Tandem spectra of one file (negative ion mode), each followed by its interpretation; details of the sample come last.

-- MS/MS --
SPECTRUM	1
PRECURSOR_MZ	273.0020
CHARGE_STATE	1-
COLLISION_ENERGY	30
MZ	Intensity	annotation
73.028	13	C3H5O2- (C4H5ClO7 lost)
112.987	4	C4HO4- (C3H9ClO5 lost)
117.018	100	C4H5O4- (C3H5ClO5 lost)
Call: Ion formula probably C7H10ClO9-. This ion alone may not settle the call. tR 4.0 min.

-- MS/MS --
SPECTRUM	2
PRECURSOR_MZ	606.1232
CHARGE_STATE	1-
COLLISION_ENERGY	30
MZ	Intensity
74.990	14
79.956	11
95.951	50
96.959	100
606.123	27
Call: Likely inorganic or metal-containing ion. tR 5.4 min.

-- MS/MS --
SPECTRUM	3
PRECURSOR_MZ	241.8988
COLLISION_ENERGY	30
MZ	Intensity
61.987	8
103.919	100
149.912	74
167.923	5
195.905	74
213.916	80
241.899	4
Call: Likely inorganic or metal-containing ion. tR 2.1 min.

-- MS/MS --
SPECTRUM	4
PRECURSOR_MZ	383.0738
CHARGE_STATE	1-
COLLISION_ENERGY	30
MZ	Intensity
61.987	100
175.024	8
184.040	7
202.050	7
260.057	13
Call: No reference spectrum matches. No formula scored well. tR 2.3 min.

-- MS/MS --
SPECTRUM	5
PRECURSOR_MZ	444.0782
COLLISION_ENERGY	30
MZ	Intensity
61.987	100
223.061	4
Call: Likely inorganic or metal-containing ion. tR 2.5 min.

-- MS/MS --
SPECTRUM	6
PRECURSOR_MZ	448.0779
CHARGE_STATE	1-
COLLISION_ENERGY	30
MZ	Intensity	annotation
74.990	21	C2H3OS-
79.956	10
95.951	35
96.959	100	HO4S-
98.955	7
206.067	4	C8H16NOS2-
259.013	4	C7H15O4S3- (C7H11NO5 lost)
448.078	48	precursor
Call: [M-H]- of C14H27NO9S3; best candidate, uncertain: Glucolesquerellin, CSCCCCCCC(=NOS(=O)(=O)O)SC1OC(CO)C(O)C(O)C1O. Likely class: Organooxygen compounds. tR 5.2 min.
Candidates for C14H27NO9S3 [M-H]-, with the chance of each: Glucolesquerellin, CSCCCCCCC(=NOS(=O)(=O)O)SC1OC(CO)C(O)C(O)C1O 54%; not listed 46%

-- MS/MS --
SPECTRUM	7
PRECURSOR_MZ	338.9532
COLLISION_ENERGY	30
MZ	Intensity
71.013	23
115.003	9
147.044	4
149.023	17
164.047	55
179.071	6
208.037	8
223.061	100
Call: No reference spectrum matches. No formula scored well. Fragments with one fitting formula: 115.003 C4H3O4-, 71.013 C3H3O2-. The spectrum may be mixed. tR 6.0 min.

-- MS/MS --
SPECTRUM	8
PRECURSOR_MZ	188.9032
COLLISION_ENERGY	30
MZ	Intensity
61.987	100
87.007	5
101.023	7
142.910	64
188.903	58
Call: Likely inorganic or metal-containing ion. tR 2.9 min.

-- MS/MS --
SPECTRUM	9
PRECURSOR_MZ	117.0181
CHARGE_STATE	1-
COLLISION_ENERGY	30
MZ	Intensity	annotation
73.028	100	C3H5O2- (CO2 lost)
99.008	10	C4H3O3- (H2O lost)
117.018	19	precursor
Call: Ion formula C4H5O4-; adduct and structure open. tR 4.0 min.

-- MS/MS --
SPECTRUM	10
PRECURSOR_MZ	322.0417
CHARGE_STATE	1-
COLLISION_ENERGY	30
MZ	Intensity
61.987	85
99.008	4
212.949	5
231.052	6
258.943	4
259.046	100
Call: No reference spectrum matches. No formula scored well. tR 2.1 min.

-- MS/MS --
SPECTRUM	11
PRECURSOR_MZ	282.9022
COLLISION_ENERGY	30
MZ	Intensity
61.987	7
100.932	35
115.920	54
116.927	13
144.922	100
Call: Likely inorganic or metal-containing ion. tR 3.5 min.

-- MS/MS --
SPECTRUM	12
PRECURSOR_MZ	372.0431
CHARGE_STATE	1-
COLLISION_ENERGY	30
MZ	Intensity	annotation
74.990	55	C2H3OS-
79.956	13
95.951	41
96.959	100	HO4S-
130.032	5	C5H8NOS-
372.043	77	precursor
Call: [M-H]- of C11H19NO9S2; best candidate, uncertain: Gluconapin, C=CCCC(=NOS(=O)(=O)O)SC1OC(CO)C(O)C(O)C1O. Likely class: Organooxygen compounds. tR 6.0 min.
Candidates for C11H19NO9S2 [M-H]-, with the chance of each: Gluconapin, C=CCCC(=NOS(=O)(=O)O)SC1OC(CO)C(O)C(O)C1O 56%; 2-Methyl-2-propenyl glucosinolate, C=C(C)CC(=NOS(=O)(=O)O)SC1OC(CO)C(O)C(O)C1O 14%; C=CCC1C(SC2OC(CO)C(O)C(O)C2O)N1OS(=O)(=O)O 5%; not listed 25%

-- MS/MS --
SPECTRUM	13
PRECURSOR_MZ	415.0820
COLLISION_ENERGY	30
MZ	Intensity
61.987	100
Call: Likely inorganic or metal-containing ion. tR 2.4 min.

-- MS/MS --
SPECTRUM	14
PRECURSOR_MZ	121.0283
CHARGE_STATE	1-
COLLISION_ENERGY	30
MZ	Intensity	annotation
61.440	11
65.002	19	C4HO- (C3H4O lost)
69.836	11
93.033	63	C6H5O- (CO lost)
117.245	13
121.028	100	precursor
Call: Ion C7H5O2-, likely [M-H]- of C7H6O2; structure open. A better scan would help confirm this. tR 6.1 min.
Candidates for C7H6O2 [M-H]-, with the chance of each: 3-Hydroxybenzaldehyde, O=Cc1cccc(O)c1 9%; 6-oxabicyclo[3.2.1]octa-1,3,5(8)-trien-2-ol, Oc1ccc2cc1CO2 3%; not listed 88%

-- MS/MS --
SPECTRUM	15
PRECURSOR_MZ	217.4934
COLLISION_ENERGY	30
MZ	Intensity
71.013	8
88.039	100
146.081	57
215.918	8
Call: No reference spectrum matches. No formula scored well. tR 3.3 min.

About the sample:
Organism or sample type: Arabidopsis thaliana
Instrument: Thermo Q Exactive HF hybrid Orbitrap
Method: HILIC amide, negative mode
Material: plant tissue
Study: Arabidopsis Nit1 knockout metabolomics
